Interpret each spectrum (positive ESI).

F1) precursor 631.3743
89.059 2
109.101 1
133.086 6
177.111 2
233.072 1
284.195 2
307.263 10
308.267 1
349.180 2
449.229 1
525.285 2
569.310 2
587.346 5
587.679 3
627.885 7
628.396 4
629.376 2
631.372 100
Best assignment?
Small ions: 133.086 C6H13O3+, 109.101 C8H13+. Commonly read as 133.086 (polyethylene glycol unit), though other structures fit. It comes off at 6.6 min.

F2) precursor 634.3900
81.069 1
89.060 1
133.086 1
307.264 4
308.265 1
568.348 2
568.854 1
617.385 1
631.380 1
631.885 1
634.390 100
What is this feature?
Small ions: 133.086 C6H13O3+, 89.060 C4H9O2+. Commonly read as 133.086 (polyethylene glycol unit), 89.060 (polyethylene glycol unit), though other structures fit. It comes off at 6.7 min.

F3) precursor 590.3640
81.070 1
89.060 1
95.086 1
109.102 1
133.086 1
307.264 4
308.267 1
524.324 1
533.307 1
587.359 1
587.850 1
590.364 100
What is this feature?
Small ions: 133.086 C6H13O3+, 89.060 C4H9O2+, 81.070 C6H9+. Commonly read as 133.086 (polyethylene glycol unit), 89.060 (polyethylene glycol unit), though other structures fit. It comes off at 6.7 min.

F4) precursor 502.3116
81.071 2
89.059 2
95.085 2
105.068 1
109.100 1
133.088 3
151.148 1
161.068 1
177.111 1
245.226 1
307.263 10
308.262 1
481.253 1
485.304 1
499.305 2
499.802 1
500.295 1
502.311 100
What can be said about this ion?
Small ions: 151.148 C11H19+, 95.085 C7H11+, 89.059 C4H9O2+. Commonly read as 89.059 (polyethylene glycol unit), though other structures fit. It comes off at 6.8 min.

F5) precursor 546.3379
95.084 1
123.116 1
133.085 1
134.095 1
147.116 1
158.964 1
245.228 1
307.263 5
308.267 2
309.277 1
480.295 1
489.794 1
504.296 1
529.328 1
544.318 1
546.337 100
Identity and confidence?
Small ions: 147.116 C11H15+, 123.116 C9H15+. It comes off at 6.8 min.

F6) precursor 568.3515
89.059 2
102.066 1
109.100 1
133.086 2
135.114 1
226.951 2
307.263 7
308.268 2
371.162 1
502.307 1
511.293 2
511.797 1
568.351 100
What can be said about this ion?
Small ions: 133.086 C6H13O3+, 102.066 C3H8N3O+, 89.059 C4H9O2+. Commonly read as 133.086 (polyethylene glycol unit), 89.059 (polyethylene glycol unit), though other structures fit. It comes off at 6.8 min.

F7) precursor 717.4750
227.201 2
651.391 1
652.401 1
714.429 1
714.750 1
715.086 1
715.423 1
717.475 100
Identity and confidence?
Ion formula probably C44H66N2O4P+. A better scan would help confirm this. It comes off at 6.8 min.

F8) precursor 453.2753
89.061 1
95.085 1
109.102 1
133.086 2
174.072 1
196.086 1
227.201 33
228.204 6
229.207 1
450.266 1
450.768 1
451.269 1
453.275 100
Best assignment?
[M+H]+ of C27H36N2O4; best candidate, uncertain: Repaglinide, CCOc1cc(CC(=O)NC(CC(C)C)c2ccccc2N2CCCCC2)ccc1C(=O)O. A better scan would help confirm this. It comes off at 6.9 min.
Peak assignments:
227.201 = C14H27O2+
Chance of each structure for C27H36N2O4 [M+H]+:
56% Repaglinide, CCOc1cc(CC(=O)NC(CC(C)C)c2ccccc2N2CCCCC2)ccc1C(=O)O
44% something else

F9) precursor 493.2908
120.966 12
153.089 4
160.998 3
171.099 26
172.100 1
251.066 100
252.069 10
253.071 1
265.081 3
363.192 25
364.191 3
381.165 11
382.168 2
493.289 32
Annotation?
Likely formula C22H47O8P ([M+Na]+, ion C22H47NaO8P+). It comes off at 7.0 min.
Peak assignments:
493.289 = C22H47NaO8P+ (precursor)
381.165 = C14H31NaO8P+
363.192 = C15H33NaO6P+
251.066 = C7H17NaO6P+
171.099 = C7H16NaO3+
153.089 = C7H14NaO2+

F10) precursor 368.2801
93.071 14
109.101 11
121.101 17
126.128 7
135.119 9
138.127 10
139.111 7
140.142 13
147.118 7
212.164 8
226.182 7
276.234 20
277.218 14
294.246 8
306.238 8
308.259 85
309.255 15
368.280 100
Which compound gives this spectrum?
The ion is C21H38NO4+. A better scan would help confirm this. It comes off at 7.1 min.

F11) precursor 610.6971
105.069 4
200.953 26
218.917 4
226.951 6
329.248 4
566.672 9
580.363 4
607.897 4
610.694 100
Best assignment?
Reads as inorganic or metal-containing ion. It comes off at 7.5 min.

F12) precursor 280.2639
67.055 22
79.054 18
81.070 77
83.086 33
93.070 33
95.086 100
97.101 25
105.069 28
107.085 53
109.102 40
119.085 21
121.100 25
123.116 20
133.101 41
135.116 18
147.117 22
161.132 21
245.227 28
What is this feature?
Tentatively the lipid FA 18:2 amide (C18H33NO, [M+H]+). It comes off at 7.5 min.
Peak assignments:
147.117 = C11H15+
133.101 = C10H13+
123.116 = C9H15+
119.085 = C9H11+
109.102 = C8H13+
107.085 = C8H11+
105.069 = C8H9+
97.101 = C7H13+
95.086 = C7H11+
93.070 = C7H9+
83.086 = C6H11+
81.070 = C6H9+
79.054 = C6H7+
67.055 = C5H7+

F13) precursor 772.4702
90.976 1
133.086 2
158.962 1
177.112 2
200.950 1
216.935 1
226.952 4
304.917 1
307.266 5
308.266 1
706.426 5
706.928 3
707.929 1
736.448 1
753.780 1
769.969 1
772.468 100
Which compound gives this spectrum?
Losses from the precursor: 2 H2O to 736.448. Small ions: 133.086 C6H13O3+. Commonly read as 133.086 (polyethylene glycol unit), though other structures fit. It comes off at 7.5 min.

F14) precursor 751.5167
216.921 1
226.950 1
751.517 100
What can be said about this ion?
Ion formula probably C37H76NaO13+. Another ion of the same compound would help confirm this. It comes off at 7.7 min.

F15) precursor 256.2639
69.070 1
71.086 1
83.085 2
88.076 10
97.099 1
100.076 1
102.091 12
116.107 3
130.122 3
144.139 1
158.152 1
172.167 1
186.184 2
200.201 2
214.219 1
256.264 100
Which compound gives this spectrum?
[M+H]+ of C16H33NO; probably Palmitamide, CCCCCCCCCCCCCCCC(N)=O or a near isomer. Class: Fatty Acyls. It comes off at 7.8 min.
Peak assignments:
256.264 = C16H34NO+ (precursor)
200.201 = C12H26NO+ loss of C4H8
186.184 = C11H24NO+ loss of C5H10
144.139 = C8H18NO+
130.122 = C7H16NO+
116.107 = C6H14NO+
102.091 = C5H12NO+
100.076 = C5H10NO+
88.076 = C4H10NO+
83.085 = C6H11+
71.086 = C5H11+
69.070 = C5H9+
Chance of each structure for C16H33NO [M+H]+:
75% Palmitamide, CCCCCCCCCCCCCCCC(N)=O
25% something else

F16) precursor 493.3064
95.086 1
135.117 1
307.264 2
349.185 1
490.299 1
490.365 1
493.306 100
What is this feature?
Ion formula probably C30H41N2O4+. A better scan would help confirm this. It comes off at 7.9 min.
Peak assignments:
493.306 = C30H41N2O4+ (precursor)
307.264 = C20H35O2+
135.117 = C10H15+
95.086 = C7H11+

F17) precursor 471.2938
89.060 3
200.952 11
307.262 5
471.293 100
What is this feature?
Ion formula probably C25H43O8+. A better scan would help confirm this. It comes off at 7.9 min.

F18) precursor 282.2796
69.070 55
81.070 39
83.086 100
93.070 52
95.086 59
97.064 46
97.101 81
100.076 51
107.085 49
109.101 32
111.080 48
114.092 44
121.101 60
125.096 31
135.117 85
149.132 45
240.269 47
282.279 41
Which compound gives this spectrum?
Tentatively the lipid FA 18:1 amide (C18H35NO, [M+H]+). It comes off at 7.9 min.
Peak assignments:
282.279 = C18H36NO+ (precursor)
240.269 = C16H34N+ loss of C2H2O
149.132 = C11H17+
135.117 = C10H15+
125.096 = C8H13O+
121.101 = C9H13+
114.092 = C6H12NO+
111.080 = C7H11O+
109.101 = C8H13+
107.085 = C8H11+
100.076 = C5H10NO+
97.101 = C7H13+
97.064 = C6H9O+
95.086 = C7H11+
93.070 = C7H9+
83.086 = C6H11+
81.070 = C6H9+
69.070 = C5H9+

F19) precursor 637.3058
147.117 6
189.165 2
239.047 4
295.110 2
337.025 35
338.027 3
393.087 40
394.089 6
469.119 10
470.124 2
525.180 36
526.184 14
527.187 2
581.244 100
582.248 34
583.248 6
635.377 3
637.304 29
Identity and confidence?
Ion formula probably C33H51O8P2+. It comes off at 8.2 min.
Peak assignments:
637.304 = C33H51O8P2+ (precursor)
581.244 = C29H43O8P2+ loss of C4H8
525.180 = C25H35O8P2+
393.087 = C15H23O8P2+
337.025 = C18H10O5P+
239.047 = C11H12O4P+
147.117 = C11H15+
Chance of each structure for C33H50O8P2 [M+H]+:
47% CC(C)(C)c1ccc(OP2(=O)OCC3(CO2)COP(=O)(Oc2ccc(C(C)(C)C)cc2C(C)(C)C)OC3)c(C(C)(C)C)c1
53% something else

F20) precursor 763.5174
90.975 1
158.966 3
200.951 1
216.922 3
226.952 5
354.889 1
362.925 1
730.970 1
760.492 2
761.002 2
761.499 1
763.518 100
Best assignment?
Ion formula probably C38H76NaO13+. A better scan would help confirm this. It comes off at 8.2 min.

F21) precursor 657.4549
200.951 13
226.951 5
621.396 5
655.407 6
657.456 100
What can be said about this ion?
The ion is C34H66NaO10+. Another ion of the same compound would help confirm this. It comes off at 8.4 min.

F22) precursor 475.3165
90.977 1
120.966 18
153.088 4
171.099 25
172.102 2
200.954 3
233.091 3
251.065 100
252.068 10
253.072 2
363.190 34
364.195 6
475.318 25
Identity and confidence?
Likely formula C23H49O6P ([M+Na]+, ion C23H49NaO6P+). It comes off at 8.5 min.
Peak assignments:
475.318 = C23H49NaO6P+ (precursor)
363.190 = C15H33NaO6P+
251.065 = C7H17NaO6P+
171.099 = C7H16NaO3+

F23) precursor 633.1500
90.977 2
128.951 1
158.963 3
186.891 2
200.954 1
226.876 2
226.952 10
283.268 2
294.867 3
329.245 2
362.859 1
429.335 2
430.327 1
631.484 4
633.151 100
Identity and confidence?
Ion formula probably C33H31Cl2N4O3S+. A better scan would help confirm this. It comes off at 8.9 min.

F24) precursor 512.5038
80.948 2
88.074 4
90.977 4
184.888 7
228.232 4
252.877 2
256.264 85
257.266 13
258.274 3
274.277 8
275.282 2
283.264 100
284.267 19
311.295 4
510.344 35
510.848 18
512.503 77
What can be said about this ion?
The ion is C32H66NO3+. A better scan would help confirm this. It comes off at 9.0 min.

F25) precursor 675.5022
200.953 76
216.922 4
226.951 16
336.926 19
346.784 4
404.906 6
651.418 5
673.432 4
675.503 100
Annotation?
Reads as inorganic or metal-containing ion. It comes off at 9.0 min.

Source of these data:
Source given for the study: Marine Sediment
Instrument: impact
Material: marine reef sediment
Method: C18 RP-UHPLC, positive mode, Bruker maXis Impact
Extract: 50% methanol
Data set: SEED Sediment Samples Dec 2018
